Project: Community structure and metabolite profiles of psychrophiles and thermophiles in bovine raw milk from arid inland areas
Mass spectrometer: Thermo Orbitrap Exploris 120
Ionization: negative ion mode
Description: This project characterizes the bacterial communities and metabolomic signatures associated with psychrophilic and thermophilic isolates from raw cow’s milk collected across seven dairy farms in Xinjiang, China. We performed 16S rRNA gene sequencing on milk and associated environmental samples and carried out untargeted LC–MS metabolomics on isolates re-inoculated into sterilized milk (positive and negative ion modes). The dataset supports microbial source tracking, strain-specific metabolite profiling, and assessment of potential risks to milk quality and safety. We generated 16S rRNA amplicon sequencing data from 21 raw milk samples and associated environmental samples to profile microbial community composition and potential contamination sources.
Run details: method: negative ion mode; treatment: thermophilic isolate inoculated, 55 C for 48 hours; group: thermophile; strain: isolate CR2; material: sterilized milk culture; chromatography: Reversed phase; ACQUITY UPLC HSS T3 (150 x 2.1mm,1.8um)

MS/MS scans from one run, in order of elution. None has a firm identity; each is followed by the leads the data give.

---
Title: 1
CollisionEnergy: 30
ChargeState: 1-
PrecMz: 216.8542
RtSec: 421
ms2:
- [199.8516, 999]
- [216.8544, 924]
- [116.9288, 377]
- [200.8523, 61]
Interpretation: Reads as inorganic or metal-containing ion.

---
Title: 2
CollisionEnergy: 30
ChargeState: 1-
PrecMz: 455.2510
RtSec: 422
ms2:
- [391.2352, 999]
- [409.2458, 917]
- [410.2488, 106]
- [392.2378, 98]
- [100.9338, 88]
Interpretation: Neutral losses: CH2O2 to 409.2458, CH2O2 + H2O to 391.2352.

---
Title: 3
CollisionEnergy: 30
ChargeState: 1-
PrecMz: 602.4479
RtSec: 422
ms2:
- [67.0515, 999]
- [350.2377, 851, "C17H36NO4S-"]
- [269.2129, 826, "C16H29O3-"]
- [257.2130, 350, "C15H29O3-"]
- [270.2163, 341]
- [96.9604, 327, "HO4S-"]
- [351.2409, 325]
- [333.2103, 242, "C17H33O4S-"]
- [413.1812, 209]
- [392.2484, 178, "C19H38NO5S-"]
- [80.9654, 170, "HO3S-"]
- [334.2144, 125]
- [271.2253, 95]
- [294.2444, 87, "C18H32NO2-"]
- [352.2378, 86]
- [79.9574, 80]
- [295.2495, 74]
- [407.2322, 70]
- [379.2381, 69]
- [378.2315, 66]
- [116.9287, 65]
- [414.1852, 58]
- [469.2141, 55]
- [345.2068, 50]
- [335.2076, 49]
- [82.9612, 46]
- [586.4442, 46]
- [258.2172, 44]
- [283.2623, 42]
- [408.2293, 41]
- [406.2246, 41]
Interpretation: Ion C33H64NO6S-, likely [M-H]- of C33H65NO6S; structure open. Class: Fatty Acyls.
Structure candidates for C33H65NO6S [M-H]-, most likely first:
- CCCCCCCCC=CCCCCC(O)C(=O)NC(CS(=O)(=O)O)C(O)CCCCCCCCCCCCCC: 30%
- other: 70%
